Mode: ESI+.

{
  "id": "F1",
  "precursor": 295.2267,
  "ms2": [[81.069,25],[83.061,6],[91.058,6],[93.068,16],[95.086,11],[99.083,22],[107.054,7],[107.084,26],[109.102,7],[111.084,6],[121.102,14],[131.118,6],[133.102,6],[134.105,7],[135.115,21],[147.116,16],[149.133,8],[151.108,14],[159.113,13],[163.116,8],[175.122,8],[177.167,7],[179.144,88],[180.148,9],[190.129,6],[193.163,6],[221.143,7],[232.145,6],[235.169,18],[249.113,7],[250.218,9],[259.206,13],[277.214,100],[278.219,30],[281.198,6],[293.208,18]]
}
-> Composition C18H31O3+; not identified further. A better scan would help confirm this. Eluted at 5.9 min.

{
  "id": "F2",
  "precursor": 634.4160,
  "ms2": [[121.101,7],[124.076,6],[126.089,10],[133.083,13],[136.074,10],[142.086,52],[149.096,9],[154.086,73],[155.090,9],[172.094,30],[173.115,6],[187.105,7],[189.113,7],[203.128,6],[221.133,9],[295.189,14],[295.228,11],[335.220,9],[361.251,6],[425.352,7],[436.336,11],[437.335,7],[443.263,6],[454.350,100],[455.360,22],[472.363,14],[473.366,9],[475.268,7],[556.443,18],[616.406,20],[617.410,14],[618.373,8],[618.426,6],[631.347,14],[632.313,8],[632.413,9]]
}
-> Precursor loses H2O to 616.406, C6H10O5 to 472.363, C6H12O6 to 454.350. Small ions: 154.086 C8H12NO2+, 149.096 C10H13O+, 142.086 C7H12NO2+, 124.076 C7H10NO+, 121.101 C9H13+. Formula: undetermined. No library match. Eluted at 5.9 min.

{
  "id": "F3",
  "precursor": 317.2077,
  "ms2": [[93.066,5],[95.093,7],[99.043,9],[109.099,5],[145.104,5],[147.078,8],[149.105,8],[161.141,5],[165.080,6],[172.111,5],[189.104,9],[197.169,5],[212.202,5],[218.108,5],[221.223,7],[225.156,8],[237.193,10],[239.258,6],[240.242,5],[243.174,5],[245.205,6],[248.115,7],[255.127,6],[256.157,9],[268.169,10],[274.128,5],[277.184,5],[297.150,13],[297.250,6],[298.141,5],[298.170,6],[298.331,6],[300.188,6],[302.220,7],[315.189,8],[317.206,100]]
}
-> Tentative composition C18H30NaO3+. A better scan would help confirm this. Eluted at 5.9 min.

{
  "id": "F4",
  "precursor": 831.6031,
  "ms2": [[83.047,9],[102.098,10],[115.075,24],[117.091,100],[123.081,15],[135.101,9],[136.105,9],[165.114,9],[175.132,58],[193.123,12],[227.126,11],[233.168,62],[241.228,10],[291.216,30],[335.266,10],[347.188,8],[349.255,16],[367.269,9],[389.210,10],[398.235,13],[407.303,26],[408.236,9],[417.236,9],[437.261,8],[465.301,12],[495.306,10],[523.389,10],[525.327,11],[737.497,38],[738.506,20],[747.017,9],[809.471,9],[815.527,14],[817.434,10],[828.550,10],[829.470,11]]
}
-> Composition C42H87O15+; not identified further. A better scan would help confirm this. Eluted at 5.9 min.

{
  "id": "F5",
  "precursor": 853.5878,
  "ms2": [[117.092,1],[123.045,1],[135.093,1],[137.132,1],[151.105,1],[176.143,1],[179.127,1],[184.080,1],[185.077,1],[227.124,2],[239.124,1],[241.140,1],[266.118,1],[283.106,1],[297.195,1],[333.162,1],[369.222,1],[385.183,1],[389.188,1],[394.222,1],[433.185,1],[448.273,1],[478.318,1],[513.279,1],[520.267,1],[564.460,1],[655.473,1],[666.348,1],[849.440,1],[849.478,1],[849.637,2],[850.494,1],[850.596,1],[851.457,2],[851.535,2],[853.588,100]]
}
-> Composition C42H86NaO15+; not identified further. This ion alone may not settle the call. Eluted at 5.9 min.

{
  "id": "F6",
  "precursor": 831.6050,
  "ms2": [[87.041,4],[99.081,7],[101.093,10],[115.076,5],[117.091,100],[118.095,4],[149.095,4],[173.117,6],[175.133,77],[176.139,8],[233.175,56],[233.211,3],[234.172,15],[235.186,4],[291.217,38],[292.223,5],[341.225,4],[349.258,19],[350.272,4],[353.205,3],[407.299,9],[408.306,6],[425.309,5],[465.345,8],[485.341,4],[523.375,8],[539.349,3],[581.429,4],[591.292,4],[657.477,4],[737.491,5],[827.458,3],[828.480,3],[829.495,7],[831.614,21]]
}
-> [M+H]+ of C42H86O15, probably CC(O)COC(C)COC(C)COC(C)COC(C)COC(C)COC(C)COC(C)COC(C)COC(C)COC(C)COC(C)COC(C)COC(C)CO. Estimated probability 0.74. Eluted at 5.9 min.
Fragment ions: 99.081 C6H11O+ | 115.076 C6H11O2+ | 117.091 C6H13O2+ | 173.117 C9H17O3+ | 175.133 C9H19O3+ | 233.175 C12H25O4+ | 291.217 C15H31O5+ | 341.225 C26H29+ | 349.258 C18H37O6+ | 407.299 C21H43O7+ | 425.309 C21H45O8+
Structure candidates for C42H86O15 [M+H]+, most likely first: CC(O)COC(C)COC(C)COC(C)COC(C)COC(C)COC(C)COC(C)COC(C)COC(C)COC(C)COC(C)COC(C)COC(C)CO 74% | something else 26%

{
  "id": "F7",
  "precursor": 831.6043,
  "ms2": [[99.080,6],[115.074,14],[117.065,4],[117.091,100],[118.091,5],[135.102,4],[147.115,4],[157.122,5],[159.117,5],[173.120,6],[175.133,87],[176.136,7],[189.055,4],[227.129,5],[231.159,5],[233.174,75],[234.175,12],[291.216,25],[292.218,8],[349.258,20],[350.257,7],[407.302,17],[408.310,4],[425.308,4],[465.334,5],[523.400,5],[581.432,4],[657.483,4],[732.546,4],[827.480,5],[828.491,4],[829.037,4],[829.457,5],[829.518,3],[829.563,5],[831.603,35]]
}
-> [M+H]+ of C42H86O15, probably CC(O)COC(C)COC(C)COC(C)COC(C)COC(C)COC(C)COC(C)COC(C)COC(C)COC(C)COC(C)COC(C)COC(C)CO. Estimated probability 0.74. Eluted at 5.9 min.
Fragment ions: 99.080 C6H11O+ | 115.074 C6H11O2+ | 117.091 C6H13O2+ | 135.102 C6H15O3+ | 157.122 C9H17O2+ | 159.117 C12H15+ | 175.133 C9H19O3+ | 231.159 C12H23O4+ | 233.174 C12H25O4+ | 291.216 C15H31O5+ | 349.258 C18H37O6+ | 831.603 C42H87O15+ precursor
Structure candidates for C42H86O15 [M+H]+, most likely first: CC(O)COC(C)COC(C)COC(C)COC(C)COC(C)COC(C)COC(C)COC(C)COC(C)COC(C)COC(C)COC(C)COC(C)CO 74% | something else 26%

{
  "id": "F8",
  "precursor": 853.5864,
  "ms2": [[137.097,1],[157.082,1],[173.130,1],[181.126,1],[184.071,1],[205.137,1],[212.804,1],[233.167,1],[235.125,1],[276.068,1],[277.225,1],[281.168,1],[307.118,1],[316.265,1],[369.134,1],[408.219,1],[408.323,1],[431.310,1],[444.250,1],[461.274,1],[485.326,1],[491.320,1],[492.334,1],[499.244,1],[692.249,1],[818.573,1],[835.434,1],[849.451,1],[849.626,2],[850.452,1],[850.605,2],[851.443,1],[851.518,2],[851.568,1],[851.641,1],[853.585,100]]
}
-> Formula: undetermined. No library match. Eluted at 5.9 min.

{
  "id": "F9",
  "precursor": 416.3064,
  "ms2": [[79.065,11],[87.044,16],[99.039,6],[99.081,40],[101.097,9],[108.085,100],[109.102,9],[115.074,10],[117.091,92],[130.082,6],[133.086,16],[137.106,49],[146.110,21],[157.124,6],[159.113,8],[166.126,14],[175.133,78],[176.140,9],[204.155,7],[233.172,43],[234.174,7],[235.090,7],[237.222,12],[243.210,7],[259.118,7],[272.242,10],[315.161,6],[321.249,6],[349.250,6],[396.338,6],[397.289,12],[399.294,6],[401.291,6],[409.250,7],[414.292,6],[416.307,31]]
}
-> Small ions: 159.113 C7H15N2O2+, 137.106 C8H13N2+, 133.086 C6H13O3+, 117.091 C6H13O2+, 109.102 C8H13+, 99.081 C6H11O+, 87.044 C4H7O2+. Commonly read as 133.086 (polyethylene glycol unit), though other structures fit. Formula: undetermined. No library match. Eluted at 5.9 min.

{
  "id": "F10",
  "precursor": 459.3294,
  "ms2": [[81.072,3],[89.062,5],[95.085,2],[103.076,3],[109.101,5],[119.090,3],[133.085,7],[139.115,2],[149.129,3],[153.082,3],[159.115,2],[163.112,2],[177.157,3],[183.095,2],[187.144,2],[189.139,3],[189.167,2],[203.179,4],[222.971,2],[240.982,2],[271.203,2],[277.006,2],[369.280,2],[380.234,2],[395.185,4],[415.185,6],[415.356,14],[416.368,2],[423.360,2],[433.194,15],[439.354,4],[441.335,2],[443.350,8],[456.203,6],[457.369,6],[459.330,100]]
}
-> Tentative composition C23H48NaO7+. This ion alone may not settle the call. Eluted at 6.0 min.

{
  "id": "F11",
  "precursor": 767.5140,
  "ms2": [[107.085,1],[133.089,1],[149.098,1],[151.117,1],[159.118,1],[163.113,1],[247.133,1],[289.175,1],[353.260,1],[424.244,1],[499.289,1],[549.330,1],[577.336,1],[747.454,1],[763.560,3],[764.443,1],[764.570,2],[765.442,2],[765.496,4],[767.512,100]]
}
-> Tentative composition C37H76NaO14+. This ion alone may not settle the call. Eluted at 6.0 min.

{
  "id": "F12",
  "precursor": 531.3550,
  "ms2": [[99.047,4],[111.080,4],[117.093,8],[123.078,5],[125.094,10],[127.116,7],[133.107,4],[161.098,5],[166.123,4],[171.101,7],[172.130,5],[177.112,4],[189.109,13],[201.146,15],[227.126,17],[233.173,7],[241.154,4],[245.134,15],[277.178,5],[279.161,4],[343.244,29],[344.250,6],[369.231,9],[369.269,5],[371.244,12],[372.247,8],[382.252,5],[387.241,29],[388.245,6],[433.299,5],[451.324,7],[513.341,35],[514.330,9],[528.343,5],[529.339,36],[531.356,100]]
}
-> Small ions: 171.101 C9H15O3+, 111.080 C7H11O+. Formula: undetermined. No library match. Eluted at 6.1 min.

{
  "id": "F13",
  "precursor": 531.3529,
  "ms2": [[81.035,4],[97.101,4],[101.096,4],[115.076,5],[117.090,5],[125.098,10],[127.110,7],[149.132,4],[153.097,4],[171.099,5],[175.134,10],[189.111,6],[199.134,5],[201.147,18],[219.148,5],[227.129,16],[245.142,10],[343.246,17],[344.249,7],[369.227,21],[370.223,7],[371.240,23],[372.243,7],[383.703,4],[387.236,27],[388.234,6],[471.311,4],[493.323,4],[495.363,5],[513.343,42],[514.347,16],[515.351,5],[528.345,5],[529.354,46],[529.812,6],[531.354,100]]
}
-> Small ions: 149.132 C11H17+, 115.076 C6H11O2+, 101.096 C6H13O+, 97.101 C7H13+. Formula: undetermined. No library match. Eluted at 6.1 min.

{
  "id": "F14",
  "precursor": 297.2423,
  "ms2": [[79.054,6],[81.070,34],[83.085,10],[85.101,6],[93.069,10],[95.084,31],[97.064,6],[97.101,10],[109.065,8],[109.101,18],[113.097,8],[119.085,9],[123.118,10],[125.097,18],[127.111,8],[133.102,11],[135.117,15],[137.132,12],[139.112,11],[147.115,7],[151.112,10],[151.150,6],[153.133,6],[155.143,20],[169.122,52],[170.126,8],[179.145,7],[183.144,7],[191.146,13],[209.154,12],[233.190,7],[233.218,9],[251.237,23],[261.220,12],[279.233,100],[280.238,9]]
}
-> Composition C18H33O3+; not identified further. Estimated probability 1.00. Eluted at 6.1 min.
Fragment ions: 79.054 C6H7+ | 81.070 C6H9+ | 83.085 C6H11+ | 85.101 C6H13+ | 93.069 C7H9+ | 95.084 C7H11+ | 97.064 C6H9O+ | 97.101 C7H13+ | 109.065 C7H9O+ | 109.101 C8H13+ | 113.097 C7H13O+ | 119.085 C9H11+ | 127.111 C8H15O+ | 133.102 C10H13+ | 135.117 C10H15+ | 137.132 C10H17+ | 139.112 C9H15O+ | 151.112 C10H15O+ | 155.143 C10H19O+ | 169.122 C10H17O2+ | 209.154 C13H21O2+ | 233.190 C16H25O+ | 251.237 C17H31O+ | 261.220 C18H29O+

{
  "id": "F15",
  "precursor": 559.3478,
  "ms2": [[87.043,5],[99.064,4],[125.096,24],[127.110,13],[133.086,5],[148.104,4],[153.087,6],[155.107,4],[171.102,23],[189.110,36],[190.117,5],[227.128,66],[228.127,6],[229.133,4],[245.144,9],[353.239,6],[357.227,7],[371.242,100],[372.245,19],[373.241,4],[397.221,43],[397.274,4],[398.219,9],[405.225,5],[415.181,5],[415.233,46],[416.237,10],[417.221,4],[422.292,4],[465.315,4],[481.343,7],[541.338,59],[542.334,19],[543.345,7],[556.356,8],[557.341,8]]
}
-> Tentative composition C29H51O10+. Eluted at 6.1 min.
Fragment ions: 125.096 C8H13O+ | 133.086 C6H13O3+ | 171.102 C9H15O3+ | 227.128 C12H19O4+ | 357.227 C19H33O6+ | 371.242 C20H35O6+ | 397.221 C21H33O7+ | 397.274 C26H37O3+ | 415.233 C21H35O8+ | 541.338 C29H49O9+

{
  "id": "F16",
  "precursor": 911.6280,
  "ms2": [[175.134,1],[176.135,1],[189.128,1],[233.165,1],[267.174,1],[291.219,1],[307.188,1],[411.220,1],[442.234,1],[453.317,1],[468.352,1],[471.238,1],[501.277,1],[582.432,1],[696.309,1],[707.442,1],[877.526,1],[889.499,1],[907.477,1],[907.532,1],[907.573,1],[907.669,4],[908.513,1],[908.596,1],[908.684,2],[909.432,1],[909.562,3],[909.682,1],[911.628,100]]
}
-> Tentative composition C45H92NaO16+. This ion alone may not settle the call. Eluted at 6.2 min.
